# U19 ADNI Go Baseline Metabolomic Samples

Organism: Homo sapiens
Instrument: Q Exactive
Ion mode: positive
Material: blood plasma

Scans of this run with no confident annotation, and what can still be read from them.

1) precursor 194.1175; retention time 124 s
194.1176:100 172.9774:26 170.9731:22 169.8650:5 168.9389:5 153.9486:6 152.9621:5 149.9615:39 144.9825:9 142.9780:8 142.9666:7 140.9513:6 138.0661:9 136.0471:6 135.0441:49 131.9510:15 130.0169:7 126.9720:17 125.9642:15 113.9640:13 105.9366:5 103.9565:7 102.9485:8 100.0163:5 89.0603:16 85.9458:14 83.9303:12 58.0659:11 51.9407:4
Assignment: Composition C11H16NO2+; not identified further. A better scan would help confirm this.

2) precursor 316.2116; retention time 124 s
316.2115:42[C16H30NO5+ precursor] 123.1168:23[C9H15+ (C7H15NO5 lost)] 103.0947:5 102.0916:100[C5H12NO+] 81.0704:4[C6H9+] 62.0607:7[C2H8NO+]
Assignment: Ion C16H30NO5+, likely [M+H]+ of C16H29NO5; structure open. Class: Fatty Acyls.
Ranked candidates for C16H29NO5 [M+H]+: COC(=O)CCC(=O)OCCN1C(C)(C)CC(O)CC1(C)C (0.11); CC1(C)CC(OC(=O)CCCC(=O)O)CC(C)(C)N1CCO (in silico) (0.03); COC(=O)CCC(=O)OC1CC(C)(C)N(CCO)C(C)(C)C1 (in silico) (0.03); none of these (0.83)

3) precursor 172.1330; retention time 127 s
172.1330:6[C9H18NO2+ precursor] 149.9611:6 149.9402:12 148.9769:28 142.1464:19 131.9297:4 130.9664:20 128.1433:11[C8H18N+ (CO2 lost)] 125.9610:6 114.0916:8[C6H12NO+ (C3H6O lost)] 113.1077:5 109.1014:4[C8H13+ (CH5NO2 lost)] 107.9508:6 101.1157:7 100.1124:65[C6H14N+ (C3H4O2 lost)] 100.0841:6 99.0808:100[C6H11O+ (C3H7NO lost)] 90.9037:5 89.9402:7 89.0714:4 75.0640:4 74.0606:81[C3H8NO+ (C6H10O lost)] 72.0814:4[C4H10N+ (C5H8O2 lost)] 58.0659:21[C3H8N+ (C6H10O2 lost)]
Assignment: Ion C9H18NO2+, likely [M+H]+ of C9H17NO2; structure open.

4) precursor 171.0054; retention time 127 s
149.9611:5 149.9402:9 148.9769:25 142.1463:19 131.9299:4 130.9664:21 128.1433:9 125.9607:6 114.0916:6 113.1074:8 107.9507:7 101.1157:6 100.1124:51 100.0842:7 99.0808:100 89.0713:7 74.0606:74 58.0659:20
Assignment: Likely inorganic or metal-containing ion. A better scan would help confirm this.

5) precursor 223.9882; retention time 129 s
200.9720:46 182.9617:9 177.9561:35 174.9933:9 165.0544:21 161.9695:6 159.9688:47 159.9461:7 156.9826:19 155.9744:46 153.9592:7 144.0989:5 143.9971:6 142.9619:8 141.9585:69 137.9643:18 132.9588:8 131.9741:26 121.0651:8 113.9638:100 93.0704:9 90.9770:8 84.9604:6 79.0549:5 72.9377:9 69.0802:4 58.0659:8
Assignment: Likely inorganic or metal-containing ion.

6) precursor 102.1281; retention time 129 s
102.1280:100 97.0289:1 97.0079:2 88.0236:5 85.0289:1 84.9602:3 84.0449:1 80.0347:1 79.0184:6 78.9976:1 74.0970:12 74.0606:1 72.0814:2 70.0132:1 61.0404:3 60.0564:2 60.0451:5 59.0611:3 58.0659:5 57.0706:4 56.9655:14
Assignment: Ion formula probably C6H16N+.

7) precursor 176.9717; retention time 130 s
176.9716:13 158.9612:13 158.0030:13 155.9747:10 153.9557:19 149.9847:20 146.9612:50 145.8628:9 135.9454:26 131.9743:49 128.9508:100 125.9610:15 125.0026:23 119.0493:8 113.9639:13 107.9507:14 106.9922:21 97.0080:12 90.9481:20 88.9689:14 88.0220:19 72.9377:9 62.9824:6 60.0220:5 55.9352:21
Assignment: Likely inorganic or metal-containing ion.

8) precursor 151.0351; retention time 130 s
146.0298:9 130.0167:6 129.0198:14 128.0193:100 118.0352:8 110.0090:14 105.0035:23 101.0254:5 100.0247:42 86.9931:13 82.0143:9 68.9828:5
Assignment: Likely magnesium adduct ion: MgC5H7N2O2+.
